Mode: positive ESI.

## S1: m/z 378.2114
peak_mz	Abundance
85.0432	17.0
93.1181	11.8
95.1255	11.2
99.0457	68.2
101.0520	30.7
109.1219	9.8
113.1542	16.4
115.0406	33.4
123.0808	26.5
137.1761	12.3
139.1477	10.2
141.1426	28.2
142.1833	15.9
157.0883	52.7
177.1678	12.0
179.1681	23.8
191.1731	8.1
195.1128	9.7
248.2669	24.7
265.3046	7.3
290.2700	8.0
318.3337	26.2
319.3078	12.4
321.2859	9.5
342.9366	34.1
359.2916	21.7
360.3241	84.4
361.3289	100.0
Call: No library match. No confident formula. Small ions: 139.1477 C10H19+, 123.0808 C8H11O+. Elutes at 534 s.

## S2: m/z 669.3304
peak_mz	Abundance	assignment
123.0413	4.2
181.0258	18.0	C5H10O5P+
195.0414	11.9	C6H12O5P+
245.0933	6.6	C11H18O4P+
283.1089	12.0	C14H20O4P+
313.1192	27.6	C15H22O5P+
369.1816	100.0	C19H30O5P+
557.2053	59.4	C26H39O9P2+
613.2676	94.7	C30H47O9P2+ (C4H8 lost)
669.3279	46.3	precursor
Call: Ion formula probably C34H55O9P2+. This spectrum alone may not be enough to confirm it. Elutes at 543 s.

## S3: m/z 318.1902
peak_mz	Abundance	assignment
95.0849	8.0	C7H11+
97.0644	47.5	C6H9O+
99.0437	100.0	C5H7O2+
101.0596	12.1	C5H9O2+
106.0857	4.4
109.0645	5.7	C7H9O+
109.1007	4.4	C8H13+
111.0439	4.6	C6H7O2+
111.0802	5.1	C7H11O+
113.0594	10.9	C6H9O2+
115.0751	39.9	C6H11O2+
123.0804	7.7	C8H11O+
125.0595	5.7	C7H9O2+
137.0960	6.1	C9H13O+
141.0911	7.8	C8H13O2+
145.0493	4.6	C6H9O4+
157.0858	32.3	C8H13O3+
169.0854	6.8	C9H13O3+
Call: C15H28NO6+; most likely C15H24O6 as [M+NH4]+. No structure assigned. Elutes at 530 s.
Ranked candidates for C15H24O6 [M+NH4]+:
CC=COC1C(C2COC(C)(C)O2)OC2OC(C)(C)OC21, p=0.11
not listed, p=0.89

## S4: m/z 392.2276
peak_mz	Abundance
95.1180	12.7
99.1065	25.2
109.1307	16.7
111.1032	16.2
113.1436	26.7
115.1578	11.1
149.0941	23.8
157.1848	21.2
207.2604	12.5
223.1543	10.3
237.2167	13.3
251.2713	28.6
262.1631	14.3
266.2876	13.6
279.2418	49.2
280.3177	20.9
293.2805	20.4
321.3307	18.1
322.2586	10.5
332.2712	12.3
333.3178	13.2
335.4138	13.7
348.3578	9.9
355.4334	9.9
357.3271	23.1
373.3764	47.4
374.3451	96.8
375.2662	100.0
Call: Ion formula probably C18H34NO8+. A better scan would help confirm this. Elutes at 538 s.

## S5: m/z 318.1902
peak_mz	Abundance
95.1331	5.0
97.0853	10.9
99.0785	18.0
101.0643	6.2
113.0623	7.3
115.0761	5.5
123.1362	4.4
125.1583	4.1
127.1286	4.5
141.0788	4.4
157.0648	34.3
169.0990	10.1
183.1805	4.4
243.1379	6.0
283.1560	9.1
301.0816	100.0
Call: Ion formula C15H28NO6+; adduct and structure open. A better scan would help confirm this. Much of the strong signal is not assigned to this ion. Elutes at 530 s.

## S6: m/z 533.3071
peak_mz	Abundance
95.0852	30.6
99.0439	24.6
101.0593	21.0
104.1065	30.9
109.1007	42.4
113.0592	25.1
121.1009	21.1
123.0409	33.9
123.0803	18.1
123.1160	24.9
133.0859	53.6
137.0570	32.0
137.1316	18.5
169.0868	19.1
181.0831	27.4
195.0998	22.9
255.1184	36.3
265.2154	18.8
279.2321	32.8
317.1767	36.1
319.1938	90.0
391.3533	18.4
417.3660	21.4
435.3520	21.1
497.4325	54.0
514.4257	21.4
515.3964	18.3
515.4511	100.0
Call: Ion formula probably C28H46NaO8+. A better scan would help confirm this. Elutes at 530 s.

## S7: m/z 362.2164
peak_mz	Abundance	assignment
95.0846	10.0	C7H11+
97.0643	57.0	C6H9O+
99.0436	100.0	C5H7O2+
101.0593	48.2	C5H9O2+
109.1016	12.3	C8H13+
111.0800	18.9	C7H11O+
113.0593	39.1	C6H9O2+
115.0750	35.7	C6H11O2+
123.0803	28.3	C8H11O+
125.0599	13.0	C7H9O2+
131.0701	29.3	C6H11O3+
132.1381	16.4
137.0962	8.9	C9H13O+
141.0925	10.2
157.0856	13.8	C8H13O3+
177.1090	7.9
192.9089	9.3
269.3044	14.0
Call: C17H32NO7+; most likely C17H28O7 as [M+NH4]+. No structure assigned. Elutes at 535 s.

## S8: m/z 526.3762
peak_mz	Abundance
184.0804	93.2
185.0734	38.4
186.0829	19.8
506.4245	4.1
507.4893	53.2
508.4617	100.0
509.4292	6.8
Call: Ion formula probably C26H55NO7P+. The selected precursor is its M+2 isotope peak. Elutes at 529 s.

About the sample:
Source: Homo sapiens
MS platform: LTQ Velos ETD
Sample metadata: material: blood plasma; clinical group: reference population, no known metabolic disease; method: LC-MS/MS lipidomics positive mode
Dataset: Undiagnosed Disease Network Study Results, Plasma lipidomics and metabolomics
